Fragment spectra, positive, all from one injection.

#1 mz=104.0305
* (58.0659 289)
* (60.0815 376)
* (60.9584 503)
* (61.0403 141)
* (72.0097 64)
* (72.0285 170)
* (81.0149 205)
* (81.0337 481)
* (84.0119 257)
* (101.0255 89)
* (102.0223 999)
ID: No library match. No formula scored well. Retention time: 13.2 min.

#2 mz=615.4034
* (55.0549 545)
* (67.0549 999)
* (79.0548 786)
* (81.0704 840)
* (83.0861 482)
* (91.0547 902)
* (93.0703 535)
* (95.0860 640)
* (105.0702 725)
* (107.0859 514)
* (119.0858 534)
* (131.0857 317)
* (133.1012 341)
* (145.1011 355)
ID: The ion is C40H55O5+. Likely class: Prenol lipids. This scan alone may not settle the call. Retention time: 13.3 min.
Peaks: 55.0549 = C4H7+ | 67.0549 = C5H7+ | 79.0548 = C6H7+ | 81.0704 = C6H9+ | 83.0861 = C6H11+ | 91.0547 = C7H7+ | 93.0703 = C7H9+ | 95.0860 = C7H11+ | 105.0702 = C8H9+ | 107.0859 = C8H11+ | 119.0858 = C9H11+ | 131.0857 = C10H11+ | 133.1012 = C10H13+ | 145.1011 = C11H13+

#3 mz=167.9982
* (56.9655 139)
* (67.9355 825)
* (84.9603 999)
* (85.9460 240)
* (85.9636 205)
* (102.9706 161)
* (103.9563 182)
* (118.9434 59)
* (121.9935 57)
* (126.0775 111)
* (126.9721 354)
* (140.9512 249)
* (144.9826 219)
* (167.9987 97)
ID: Likely inorganic or metal-containing ion. Retention time: 13.5 min.

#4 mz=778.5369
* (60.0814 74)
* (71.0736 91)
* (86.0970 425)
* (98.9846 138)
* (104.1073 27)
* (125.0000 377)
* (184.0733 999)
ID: Best ion formula, uncertain: C42H78NNaO8P+. Likely class: Glycerophospholipids. Another ion of the same compound would help confirm this. Retention time: 13.5 min.
Peaks: 60.0814 = C3H10N+ | 86.0970 = C5H12N+

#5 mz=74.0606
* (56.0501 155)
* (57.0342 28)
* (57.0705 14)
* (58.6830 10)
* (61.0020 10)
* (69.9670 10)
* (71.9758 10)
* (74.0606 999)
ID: Best ion formula, uncertain: C3H8NO+. Retention time: 13.5 min.
Structure candidates for C3H7NO [M+H]+, most likely first: 2-aminoprop-2-en-1-ol, C=C(N)CO: 0.15 | N-Methylacetamide, CNC(C)=O: 0.11 | Propanamide, CCC(N)=O: 0.09 | 3-aminoprop-2-en-1-ol, NC=CCO: 0.08 | Aminoacetone, CC(=O)CN: 0.07 | other: 0.50
Peaks: 56.0501 = C3H6N+ | 57.0342 = C3H5O+ | 74.0606 = precursor

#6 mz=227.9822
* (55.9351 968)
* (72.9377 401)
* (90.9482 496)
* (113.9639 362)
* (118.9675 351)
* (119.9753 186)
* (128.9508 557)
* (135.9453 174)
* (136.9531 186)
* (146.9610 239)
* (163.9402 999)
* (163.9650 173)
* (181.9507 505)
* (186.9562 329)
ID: Likely inorganic or metal-containing ion. Retention time: 13.5 min.

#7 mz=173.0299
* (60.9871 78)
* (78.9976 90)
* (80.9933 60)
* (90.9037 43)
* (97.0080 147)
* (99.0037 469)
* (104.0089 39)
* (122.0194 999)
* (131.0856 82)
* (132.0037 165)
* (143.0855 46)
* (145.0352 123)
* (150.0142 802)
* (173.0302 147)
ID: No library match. No formula scored well. Neutral losses: CO to 145.0352. Retention time: 13.5 min.

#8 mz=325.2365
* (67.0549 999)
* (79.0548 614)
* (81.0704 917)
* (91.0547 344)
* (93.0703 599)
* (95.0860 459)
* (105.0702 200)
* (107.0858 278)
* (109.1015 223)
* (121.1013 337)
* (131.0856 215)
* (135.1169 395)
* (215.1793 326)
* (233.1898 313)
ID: Probably MG 16:3, C19H32O4, as [M+H]+. Retention time: 13.6 min.
Peaks: 67.0549 = C5H7+ | 79.0548 = C6H7+ | 81.0704 = C6H9+ | 91.0547 = C7H7+ | 93.0703 = C7H9+ | 95.0860 = C7H11+ | 105.0702 = C8H9+ | 107.0858 = C8H11+ | 109.1015 = C8H13+ | 121.1013 = C9H13+ | 131.0856 = C10H11+ | 135.1169 = C10H15+ | 215.1793 = C16H23+ | 233.1898 = C16H25O+

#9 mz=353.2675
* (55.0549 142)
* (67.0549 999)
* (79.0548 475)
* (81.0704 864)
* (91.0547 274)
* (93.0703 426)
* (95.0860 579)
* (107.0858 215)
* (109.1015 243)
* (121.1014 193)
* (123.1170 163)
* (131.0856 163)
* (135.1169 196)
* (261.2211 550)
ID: Tentatively the lipid MG 18:3 (C21H36O4, [M+H]+). Retention time: 13.6 min.
Peaks: 55.0549 = C4H7+ | 67.0549 = C5H7+ | 79.0548 = C6H7+ | 81.0704 = C6H9+ | 91.0547 = C7H7+ | 93.0703 = C7H9+ | 95.0860 = C7H11+ | 107.0858 = C8H11+ | 109.1015 = C8H13+ | 121.1014 = C9H13+ | 123.1170 = C9H15+ | 131.0856 = C10H11+ | 135.1169 = C10H15+

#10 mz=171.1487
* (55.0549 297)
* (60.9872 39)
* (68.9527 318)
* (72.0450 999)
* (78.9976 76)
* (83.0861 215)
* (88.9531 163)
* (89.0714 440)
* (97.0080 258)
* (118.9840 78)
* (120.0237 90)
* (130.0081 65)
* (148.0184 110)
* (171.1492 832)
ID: [M+H]+ of C9H18N2O; best candidate, uncertain: 3-Cyclohexyl-1,1-dimethylurea, CN(C)C(=O)NC1CCCCC1. Retention time: 13.7 min.
Structure candidates for C9H18N2O [M+H]+, most likely first: 3-Cyclohexyl-1,1-dimethylurea, CN(C)C(=O)NC1CCCCC1: 0.51 | other: 0.49
Peaks: 55.0549 = C4H7+ | 72.0450 = C3H6NO+ | 83.0861 = C6H11+ | 89.0714 = C3H9N2O+ | 171.1492 = precursor

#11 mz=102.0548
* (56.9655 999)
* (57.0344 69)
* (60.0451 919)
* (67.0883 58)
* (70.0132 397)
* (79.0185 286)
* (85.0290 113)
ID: The ion is C4H8NO2+. Some main peaks are unassigned, so the spectrum may be mixed. Retention time: 13.7 min.

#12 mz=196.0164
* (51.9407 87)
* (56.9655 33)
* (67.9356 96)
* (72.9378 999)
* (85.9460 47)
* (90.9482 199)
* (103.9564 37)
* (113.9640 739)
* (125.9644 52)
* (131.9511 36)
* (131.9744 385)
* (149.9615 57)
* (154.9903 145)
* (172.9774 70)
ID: Likely inorganic or metal-containing ion. Retention time: 13.8 min.

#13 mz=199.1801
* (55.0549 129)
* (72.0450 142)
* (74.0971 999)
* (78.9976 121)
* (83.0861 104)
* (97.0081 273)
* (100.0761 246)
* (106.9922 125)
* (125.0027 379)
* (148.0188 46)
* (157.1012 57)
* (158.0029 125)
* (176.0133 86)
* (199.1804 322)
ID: Ion C11H23N2O+, likely [M+H]+ of C11H22N2O; structure open. Retention time: 13.8 min.
Structure candidates for C11H22N2O [M+H]+, most likely first: 3-cyclohexyl-1,1-diethylurea, CCN(CC)C(=O)NC1CCCCC1: 0.51 | other: 0.49
Peaks: 55.0549 = C4H7+ | 72.0450 = C3H6NO+ | 74.0971 = C4H12N+ | 83.0861 = C6H11+ | 100.0761 = C5H10NO+ | 199.1804 = precursor

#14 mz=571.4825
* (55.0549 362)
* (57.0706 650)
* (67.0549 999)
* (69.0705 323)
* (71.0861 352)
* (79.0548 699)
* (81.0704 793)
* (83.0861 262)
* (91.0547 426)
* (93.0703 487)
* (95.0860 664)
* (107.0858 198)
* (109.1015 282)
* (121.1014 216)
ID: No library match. No formula scored well. Small ions: 121.1014 C9H13+, 109.1015 C8H13+, 107.0858 C8H11+, 95.0860 C7H11+, 93.0703 C7H9+, 91.0547 C7H7+, 83.0861 C6H11+, 81.0704 C6H9+, 79.0548 C6H7+, 71.0861 C5H11+, 69.0705 C5H9+, 67.0549 C5H7+, 57.0706 C4H9+, 55.0549 C4H7+. Often a marker: 91.0547 (benzyl or tropylium); isomers are possible. Retention time: 13.8 min.

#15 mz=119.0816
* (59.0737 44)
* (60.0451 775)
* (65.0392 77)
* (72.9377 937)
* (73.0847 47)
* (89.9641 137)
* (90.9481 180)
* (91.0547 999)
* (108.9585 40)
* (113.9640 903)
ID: Best ion formula, uncertain: C4H11N2O2+. Some main peaks are unassigned, so the spectrum may be mixed. Retention time: 13.9 min.

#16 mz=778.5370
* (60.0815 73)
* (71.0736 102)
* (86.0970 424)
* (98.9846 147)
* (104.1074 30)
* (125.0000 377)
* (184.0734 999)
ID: Best ion formula, uncertain: C42H78NNaO8P+. Another ion of the same compound would help confirm this. Retention time: 13.9 min.
Peaks: 60.0815 = C3H10N+ | 86.0970 = C5H12N+

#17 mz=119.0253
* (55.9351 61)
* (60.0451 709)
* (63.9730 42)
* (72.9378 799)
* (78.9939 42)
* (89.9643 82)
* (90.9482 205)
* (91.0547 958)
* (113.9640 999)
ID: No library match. No formula scored well. Retention time: 14.0 min.

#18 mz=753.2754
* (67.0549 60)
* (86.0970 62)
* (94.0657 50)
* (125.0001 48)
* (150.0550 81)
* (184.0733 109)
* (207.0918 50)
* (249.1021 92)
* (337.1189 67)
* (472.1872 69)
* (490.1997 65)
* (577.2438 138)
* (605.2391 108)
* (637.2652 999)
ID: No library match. No formula scored well. Small ions: 86.0970 C5H12N+, 67.0549 C5H7+. Retention time: 14.1 min.

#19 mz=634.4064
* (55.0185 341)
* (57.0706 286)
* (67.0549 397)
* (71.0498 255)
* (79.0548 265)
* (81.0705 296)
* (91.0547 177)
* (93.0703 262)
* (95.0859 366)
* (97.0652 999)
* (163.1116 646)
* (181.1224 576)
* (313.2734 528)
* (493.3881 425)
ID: Best ion formula, uncertain: C32H61NO9P+. Retention time: 14.1 min.
Peaks: 55.0185 = C3H3O+ | 57.0706 = C4H9+ | 67.0549 = C5H7+ | 71.0498 = C4H7O+ | 79.0548 = C6H7+ | 81.0705 = C6H9+ | 91.0547 = C7H7+ | 93.0703 = C7H9+ | 95.0859 = C7H11+ | 97.0652 = C6H9O+ | 163.1116 = C11H15O+ | 181.1224 = C11H17O2+

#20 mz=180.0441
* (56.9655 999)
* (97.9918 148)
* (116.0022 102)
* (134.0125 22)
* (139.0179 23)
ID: Reads as calcium adduct ion (CaC6H10N3O+). Retention time: 14.1 min.

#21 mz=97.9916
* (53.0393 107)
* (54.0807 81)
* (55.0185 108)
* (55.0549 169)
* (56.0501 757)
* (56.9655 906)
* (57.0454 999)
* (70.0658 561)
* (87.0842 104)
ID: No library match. No formula scored well. Retention time: 14.1 min.

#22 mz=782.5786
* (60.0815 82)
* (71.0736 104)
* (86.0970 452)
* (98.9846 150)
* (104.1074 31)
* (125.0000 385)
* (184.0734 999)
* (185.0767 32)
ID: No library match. No formula scored well. Small ions: 86.0970 C5H12N+, 60.0815 C3H10N+. Retention time: 14.1 min.

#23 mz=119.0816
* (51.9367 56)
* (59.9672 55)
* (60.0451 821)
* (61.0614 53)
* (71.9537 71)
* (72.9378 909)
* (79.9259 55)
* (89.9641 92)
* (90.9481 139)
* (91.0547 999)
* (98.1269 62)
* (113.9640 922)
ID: Best ion formula, uncertain: C4H11N2O2+. Some main peaks are unassigned, so the spectrum may be mixed. Retention time: 14.3 min.

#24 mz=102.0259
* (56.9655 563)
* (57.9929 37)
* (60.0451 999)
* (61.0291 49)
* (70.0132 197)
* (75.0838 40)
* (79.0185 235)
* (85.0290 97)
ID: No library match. No formula scored well. Retention time: 14.3 min.

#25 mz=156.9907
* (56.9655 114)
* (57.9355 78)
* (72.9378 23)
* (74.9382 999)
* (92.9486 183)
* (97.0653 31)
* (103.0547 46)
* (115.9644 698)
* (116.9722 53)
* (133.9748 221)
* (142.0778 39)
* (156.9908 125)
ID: Likely inorganic or metal-containing ion. Retention time: 14.3 min.

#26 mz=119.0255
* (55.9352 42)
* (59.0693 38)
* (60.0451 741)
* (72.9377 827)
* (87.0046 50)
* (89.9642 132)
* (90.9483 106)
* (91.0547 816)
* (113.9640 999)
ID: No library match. No formula scored well. Retention time: 14.4 min.

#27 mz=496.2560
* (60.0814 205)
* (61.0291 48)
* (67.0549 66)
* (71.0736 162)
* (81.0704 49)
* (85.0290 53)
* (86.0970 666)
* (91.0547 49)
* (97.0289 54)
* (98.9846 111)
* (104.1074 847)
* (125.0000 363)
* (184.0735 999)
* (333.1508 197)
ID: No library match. No formula scored well. Small ions: 104.1074 C5H14NO+, 97.0289 C5H5O2+, 86.0970 C5H12N+, 85.0290 C4H5O2+, 67.0549 C5H7+, 60.0814 C3H10N+. Often a marker: 104.1074 (choline); isomers are possible. Retention time: 14.4 min.

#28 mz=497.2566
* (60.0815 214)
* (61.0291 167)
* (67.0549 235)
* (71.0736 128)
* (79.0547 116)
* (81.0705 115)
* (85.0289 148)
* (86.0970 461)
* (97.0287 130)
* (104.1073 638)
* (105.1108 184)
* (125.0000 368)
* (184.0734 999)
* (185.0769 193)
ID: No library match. No formula scored well. Small ions: 104.1073 C5H14NO+, 97.0287 C5H5O2+, 86.0970 C5H12N+, 85.0289 C4H5O2+, 81.0705 C6H9+, 79.0547 C6H7+, 67.0549 C5H7+, 61.0291 C2H5O2+, 60.0815 C3H10N+. Often a marker: 104.1073 (choline); isomers are possible. Retention time: 14.4 min.

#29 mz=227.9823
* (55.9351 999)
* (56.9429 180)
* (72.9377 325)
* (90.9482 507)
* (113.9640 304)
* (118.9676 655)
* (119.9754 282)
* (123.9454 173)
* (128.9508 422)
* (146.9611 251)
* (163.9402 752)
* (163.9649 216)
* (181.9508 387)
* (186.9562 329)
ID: Likely inorganic or metal-containing ion. Retention time: 14.5 min.

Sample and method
Organism or sample type: Arabidopsis thaliana
MS platform: Q Exactive
Material: leaves
Method: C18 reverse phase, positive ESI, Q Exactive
Extract: methanol-water (1:1)
Time: 3 h after wounding
Treatment: wounding
Genotype: sulfotransferase 2a mutant
Setting: ambient light
Project: Athaliana WT mutant 0-6h positive mode
